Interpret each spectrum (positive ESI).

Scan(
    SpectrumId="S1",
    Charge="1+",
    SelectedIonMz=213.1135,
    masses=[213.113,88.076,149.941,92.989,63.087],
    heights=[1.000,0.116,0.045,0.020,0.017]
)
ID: Best ion formula, uncertain: C12H13N4+. This ion alone may not settle the call. RT 527 s.

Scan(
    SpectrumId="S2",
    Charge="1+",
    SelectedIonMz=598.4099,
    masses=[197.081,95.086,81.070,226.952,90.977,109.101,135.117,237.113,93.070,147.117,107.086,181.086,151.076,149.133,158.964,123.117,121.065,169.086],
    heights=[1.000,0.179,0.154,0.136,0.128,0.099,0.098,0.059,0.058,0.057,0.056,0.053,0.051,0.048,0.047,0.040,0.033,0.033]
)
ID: C36H56NO6+; most likely C36H52O6 as [M+NH4]+. No structure assigned. This scan alone may not settle the call. Estimated probability 0.81. RT 527 s.
Peaks: 81.070 C6H9+; 93.070 C7H9+; 95.086 C7H11+; 107.086 C8H11+; 109.101 C8H13+; 123.117 C9H15+; 135.117 C10H15+; 147.117 C11H15+; 149.133 C11H17+; 151.076 C9H11O2+; 181.086 C10H13O3+; 197.081 C10H13O4+; 237.113 C13H17O4+

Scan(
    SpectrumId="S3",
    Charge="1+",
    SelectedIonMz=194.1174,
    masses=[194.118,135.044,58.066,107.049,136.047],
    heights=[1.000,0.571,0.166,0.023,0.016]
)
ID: [M]+ of C11H16NO2; best candidate, uncertain: (4-carboxyphenyl)methyl-trimethylazanium, C[N+](C)(C)Cc1ccc(C(=O)O)cc1. Estimated probability 0.58. RT 527 s.
Possible structures for C11H16NO2 [M]+ (probability): (4-carboxyphenyl)methyl-trimethylazanium, C[N+](C)(C)Cc1ccc(C(=O)O)cc1 0.58; (3-carboxyphenyl)methyl-trimethylazanium, C[N+](C)(C)Cc1cccc(C(=O)O)c1 0.06; something else 0.36
Peaks: 58.066 C3H8N+; 107.049 C7H7O+ (loss of C4H9NO); 135.044 C8H7O2+ (loss of C3H9N); 194.118 C11H16NO2+ precursor
